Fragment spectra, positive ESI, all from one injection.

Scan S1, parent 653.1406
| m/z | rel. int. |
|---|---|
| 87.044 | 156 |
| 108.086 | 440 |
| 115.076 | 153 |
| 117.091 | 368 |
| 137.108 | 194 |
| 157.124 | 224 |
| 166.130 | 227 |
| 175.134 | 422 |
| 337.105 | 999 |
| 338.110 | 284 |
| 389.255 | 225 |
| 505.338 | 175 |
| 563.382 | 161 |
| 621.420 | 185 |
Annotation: Fragments with one fitting formula: 157.124 C9H17O2+, 87.044 C4H7O2+. No confident formula. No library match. It comes off at 11.3 min.

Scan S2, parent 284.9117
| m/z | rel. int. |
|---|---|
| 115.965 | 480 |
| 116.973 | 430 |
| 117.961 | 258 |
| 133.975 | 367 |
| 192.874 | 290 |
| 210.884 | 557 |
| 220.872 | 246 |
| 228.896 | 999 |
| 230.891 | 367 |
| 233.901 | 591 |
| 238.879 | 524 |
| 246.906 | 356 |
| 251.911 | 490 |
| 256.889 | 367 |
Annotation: Reads as inorganic or metal-containing ion. It comes off at 11.3 min.

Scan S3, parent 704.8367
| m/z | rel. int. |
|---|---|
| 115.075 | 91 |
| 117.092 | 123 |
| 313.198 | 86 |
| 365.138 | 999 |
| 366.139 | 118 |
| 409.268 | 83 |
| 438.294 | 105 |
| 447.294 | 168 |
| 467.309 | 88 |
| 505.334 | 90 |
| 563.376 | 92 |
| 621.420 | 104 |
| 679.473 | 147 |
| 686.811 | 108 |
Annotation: No confident formula. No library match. It comes off at 11.7 min.

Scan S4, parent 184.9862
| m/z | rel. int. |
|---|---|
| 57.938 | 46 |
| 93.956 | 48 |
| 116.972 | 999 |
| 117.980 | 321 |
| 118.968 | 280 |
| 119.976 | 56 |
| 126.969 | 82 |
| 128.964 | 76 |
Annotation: Reads as inorganic or metal-containing ion. It comes off at 11.8 min.

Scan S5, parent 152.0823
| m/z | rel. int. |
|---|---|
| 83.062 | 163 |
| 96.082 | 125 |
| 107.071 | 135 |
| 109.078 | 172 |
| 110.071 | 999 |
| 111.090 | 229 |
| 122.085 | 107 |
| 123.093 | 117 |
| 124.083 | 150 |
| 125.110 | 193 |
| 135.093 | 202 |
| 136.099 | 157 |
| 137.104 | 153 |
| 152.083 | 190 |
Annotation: Ion formula probably C7H10N3O+. A better scan would help confirm this. It comes off at 12.1 min.

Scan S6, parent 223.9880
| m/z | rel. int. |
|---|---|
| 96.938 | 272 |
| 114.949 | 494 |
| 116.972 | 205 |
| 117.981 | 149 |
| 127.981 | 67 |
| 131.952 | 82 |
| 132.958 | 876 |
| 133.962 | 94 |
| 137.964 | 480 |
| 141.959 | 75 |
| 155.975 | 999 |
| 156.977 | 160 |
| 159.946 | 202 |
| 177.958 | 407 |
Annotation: Reads as inorganic or metal-containing ion. It comes off at 12.1 min.

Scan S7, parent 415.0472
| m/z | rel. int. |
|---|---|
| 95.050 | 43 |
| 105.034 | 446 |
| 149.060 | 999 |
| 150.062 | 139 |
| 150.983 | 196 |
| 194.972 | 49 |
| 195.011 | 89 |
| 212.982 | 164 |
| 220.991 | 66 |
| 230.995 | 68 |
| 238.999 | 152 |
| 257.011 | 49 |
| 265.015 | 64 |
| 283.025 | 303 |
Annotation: No confident formula. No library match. It comes off at 12.4 min.

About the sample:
Organism: Homo sapiens
Instrument: maXis
Study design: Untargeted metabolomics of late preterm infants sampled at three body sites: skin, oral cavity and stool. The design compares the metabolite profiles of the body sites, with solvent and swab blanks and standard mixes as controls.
Preparation in this study: Samples extracted with ethanol; C18 reversed-phase UPLC on a Bruker maXis Impact QTOF, positive polarity LC-MS/MS.
Method: C18 RP-UPLC maXis Impact positive mode
Material: feces
Clinical group: healthy late preterm infant
